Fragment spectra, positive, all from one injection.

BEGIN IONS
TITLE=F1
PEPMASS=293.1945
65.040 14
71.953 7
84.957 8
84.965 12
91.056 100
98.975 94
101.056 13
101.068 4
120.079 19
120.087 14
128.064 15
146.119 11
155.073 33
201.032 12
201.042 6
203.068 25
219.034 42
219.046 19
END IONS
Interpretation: Low-mass fragments fit 146.119 C7H16NO2+, 65.040 C5H5+. Formula: undetermined. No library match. RT 16.3 min.

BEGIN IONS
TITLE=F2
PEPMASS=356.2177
70.067 30
86.097 23 C5H12N+
125.071 100 C6H9N2O+
132.104 13
142.086 17 C7H12NO2+
143.074 34 C10H9N+•
144.102 32 C7H14NO2+
158.095 97
159.088 12
167.073 21 C12H9N+•
168.080 56 C12H10N+ loss of C5H20N2O5
170.063 18
184.078 18
185.108 28 C12H13N2+ loss of C5H17NO5
196.074 29 C10H12O4+•
197.127 39
199.110 80
339.168 20
END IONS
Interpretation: Ion formula probably C17H30N3O5+. This spectrum alone may not be enough to confirm it. RT 16.3 min.

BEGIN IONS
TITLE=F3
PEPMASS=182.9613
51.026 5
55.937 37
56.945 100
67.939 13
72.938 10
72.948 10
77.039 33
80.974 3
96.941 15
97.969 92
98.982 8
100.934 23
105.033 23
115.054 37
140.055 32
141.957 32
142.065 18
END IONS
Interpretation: Reads as inorganic or metal-containing ion. RT 16.5 min.

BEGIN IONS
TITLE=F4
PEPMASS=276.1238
91.053 7
118.918 3
128.062 10 C10H8+•
141.072 8
148.915 11
156.080 6
157.083 19
168.077 18
182.094 3
187.074 16
212.104 100 C11H16O4+•
258.111 18
END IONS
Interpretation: Ion formula probably C15H18NO4+. Another ion of the same compound would help confirm this. RT 16.4 min.

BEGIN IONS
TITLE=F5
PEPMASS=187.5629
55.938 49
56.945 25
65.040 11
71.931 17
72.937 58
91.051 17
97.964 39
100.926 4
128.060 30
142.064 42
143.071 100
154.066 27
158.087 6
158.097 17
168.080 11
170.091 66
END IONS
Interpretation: Formula: undetermined. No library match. RT 16.6 min.

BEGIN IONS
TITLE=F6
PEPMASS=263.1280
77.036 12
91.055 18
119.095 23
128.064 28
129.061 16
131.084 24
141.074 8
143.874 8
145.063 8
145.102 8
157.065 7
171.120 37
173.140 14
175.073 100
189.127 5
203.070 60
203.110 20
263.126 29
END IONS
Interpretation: The ion is C15H19O4+. Much of the strong signal is not assigned to this ion. RT 16.6 min.

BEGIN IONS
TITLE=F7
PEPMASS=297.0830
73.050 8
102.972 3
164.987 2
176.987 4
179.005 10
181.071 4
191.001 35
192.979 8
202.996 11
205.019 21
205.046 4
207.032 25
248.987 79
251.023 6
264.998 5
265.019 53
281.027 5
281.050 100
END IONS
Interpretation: Reads as siloxane background ion. RT 16.2 min.

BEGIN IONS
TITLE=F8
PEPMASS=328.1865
55.059 8
69.070 7 C5H9+
86.099 19
98.058 10
98.984 8
115.057 11
153.062 4
157.095 21
169.077 7 C11H9N2+ loss of C4H17NO5
183.157 11
197.089 7
210.108 20 C6H16N3O5+ loss of C9H10
211.144 100 C11H19N2O2+ loss of C4H7NO3
216.027 5
239.150 8
255.103 16
311.162 30 C15H23N2O5+ loss of NH3
END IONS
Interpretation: Ion formula probably C15H26N3O5+. RT 16.5 min.

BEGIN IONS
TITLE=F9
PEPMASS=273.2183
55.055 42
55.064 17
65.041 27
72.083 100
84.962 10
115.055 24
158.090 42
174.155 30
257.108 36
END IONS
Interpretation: Low-mass fragments fit 55.055 C4H7+. Formula: undetermined. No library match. RT 16.4 min.

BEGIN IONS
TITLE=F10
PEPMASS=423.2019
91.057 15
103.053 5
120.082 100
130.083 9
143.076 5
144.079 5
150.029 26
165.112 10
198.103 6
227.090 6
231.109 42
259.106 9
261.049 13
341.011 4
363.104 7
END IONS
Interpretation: Ion formula probably C23H27N4O4+. RT 16.4 min.

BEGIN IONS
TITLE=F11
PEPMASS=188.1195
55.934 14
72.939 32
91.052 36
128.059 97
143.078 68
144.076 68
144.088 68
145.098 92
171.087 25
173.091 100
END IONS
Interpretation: Formula: undetermined. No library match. RT 16.5 min.

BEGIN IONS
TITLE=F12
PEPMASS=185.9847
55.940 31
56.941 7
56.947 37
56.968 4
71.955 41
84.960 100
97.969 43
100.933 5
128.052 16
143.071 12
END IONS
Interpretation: Reads as inorganic or metal-containing ion. RT 16.5 min.

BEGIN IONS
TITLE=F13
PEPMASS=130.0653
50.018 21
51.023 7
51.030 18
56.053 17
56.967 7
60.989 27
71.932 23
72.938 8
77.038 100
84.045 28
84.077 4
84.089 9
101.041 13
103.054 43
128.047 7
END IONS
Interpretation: Losses from the precursor: HCN to 103.054. Tentative formulas, best first: C9H8N+ (score 0.83, explains 30%). Assuming C9H8N+: main product ions: 103.054 C8H7+, 77.038 C6H5+. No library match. RT 16.2 min.

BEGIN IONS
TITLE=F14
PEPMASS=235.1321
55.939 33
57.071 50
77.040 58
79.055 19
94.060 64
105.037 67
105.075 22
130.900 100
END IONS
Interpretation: Ion formula probably C14H19O3+. This spectrum alone may not be enough to confirm it. RT 16.4 min.

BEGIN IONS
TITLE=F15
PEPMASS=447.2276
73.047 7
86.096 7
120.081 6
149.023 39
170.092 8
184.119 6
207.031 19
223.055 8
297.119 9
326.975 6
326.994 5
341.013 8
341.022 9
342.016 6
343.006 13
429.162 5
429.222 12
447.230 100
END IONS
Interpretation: Low-mass fragments fit 120.081 C8H10N+, 86.096 C5H12N+. Often a marker: 120.081 (phenylalanine immonium), 86.096 (leucine or isoleucine immonium); isomers are possible. Formula: undetermined. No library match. RT 16.4 min.

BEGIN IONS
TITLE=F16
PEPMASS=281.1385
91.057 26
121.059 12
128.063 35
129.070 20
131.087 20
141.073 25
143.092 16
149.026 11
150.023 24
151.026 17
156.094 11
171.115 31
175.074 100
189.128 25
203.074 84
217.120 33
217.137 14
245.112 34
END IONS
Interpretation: Ion C15H21O5+, likely [M+H]+ of C15H20O5; structure open. Much of the strong signal is not assigned to this ion. RT 16.6 min.

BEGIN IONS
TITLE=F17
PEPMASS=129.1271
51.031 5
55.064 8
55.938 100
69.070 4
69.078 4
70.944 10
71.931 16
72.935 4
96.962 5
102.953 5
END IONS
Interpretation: Ion C8H17O+, likely [M+H]+ of C8H16O; structure open. Much of the strong signal is not assigned to this ion. RT 16.2 min.

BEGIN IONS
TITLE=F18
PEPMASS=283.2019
56.053 13
72.084 3
142.123 100 C8H16NO+ loss of C7H11NO2
200.857 14
206.098 10
283.201 6 C15H27N2O3+ (precursor)
END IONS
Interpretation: Ion C15H27N2O3+, likely [M+H]+ of C15H26N2O3; structure open. RT 16.2 min.

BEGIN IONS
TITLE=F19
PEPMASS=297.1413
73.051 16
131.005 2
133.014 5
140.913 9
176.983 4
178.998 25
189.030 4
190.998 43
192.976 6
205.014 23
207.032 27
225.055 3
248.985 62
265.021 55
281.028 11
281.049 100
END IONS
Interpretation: Reads as siloxane background ion. RT 16.3 min.

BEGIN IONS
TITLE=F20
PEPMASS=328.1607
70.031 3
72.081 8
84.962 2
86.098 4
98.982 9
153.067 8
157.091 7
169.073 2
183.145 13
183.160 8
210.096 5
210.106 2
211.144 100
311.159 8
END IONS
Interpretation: Ion formula probably C12H26NO9+. This spectrum alone may not be enough to confirm it. Much of the strong signal is not assigned to this ion. RT 16.5 min.

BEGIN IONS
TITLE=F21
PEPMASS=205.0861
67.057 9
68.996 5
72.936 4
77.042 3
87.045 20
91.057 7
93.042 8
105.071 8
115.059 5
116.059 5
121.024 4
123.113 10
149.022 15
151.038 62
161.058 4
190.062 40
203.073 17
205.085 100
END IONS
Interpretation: Ion C12H13O3+, likely [M+H]+ of C12H12O3; structure open. RT 16.5 min.

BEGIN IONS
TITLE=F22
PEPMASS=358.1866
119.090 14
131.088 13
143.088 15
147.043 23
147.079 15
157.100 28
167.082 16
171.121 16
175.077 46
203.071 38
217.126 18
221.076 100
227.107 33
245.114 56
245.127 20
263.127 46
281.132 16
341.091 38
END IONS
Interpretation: Ion formula probably C17H28NO7+. Much of the strong signal is not assigned to this ion. RT 16.5 min.

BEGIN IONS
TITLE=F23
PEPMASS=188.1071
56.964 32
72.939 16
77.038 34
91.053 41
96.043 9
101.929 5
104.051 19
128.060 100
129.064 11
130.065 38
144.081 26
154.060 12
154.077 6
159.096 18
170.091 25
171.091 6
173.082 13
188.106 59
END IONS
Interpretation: Low-mass fragments fit 144.081 C10H10N+, 130.065 C9H8N+, 77.038 C6H5+. Often a marker: 130.065 (indole methylene); isomers are possible. Formula: undetermined. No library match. RT 16.5 min.

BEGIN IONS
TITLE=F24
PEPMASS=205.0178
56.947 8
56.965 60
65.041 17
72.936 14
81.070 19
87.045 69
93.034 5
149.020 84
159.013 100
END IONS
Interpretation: Losses from the precursor: CH2O2 to 159.013. Low-mass fragments fit 87.045 C4H7O2+, 81.070 C6H9+. Formula: undetermined. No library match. RT 16.2 min.

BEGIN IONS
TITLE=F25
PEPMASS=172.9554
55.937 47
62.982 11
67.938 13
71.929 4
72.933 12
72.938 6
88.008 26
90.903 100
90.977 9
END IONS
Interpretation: Reads as inorganic or metal-containing ion. RT 16.5 min.

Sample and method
Source given for the study: vinegar
Mass spectrometer: Agilent 5977B,  TripleTOF5600
Run details: material: commercial vinegar
Data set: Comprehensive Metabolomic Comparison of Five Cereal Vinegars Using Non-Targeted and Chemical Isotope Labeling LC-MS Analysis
Keywords: GC-MS, LC-MS
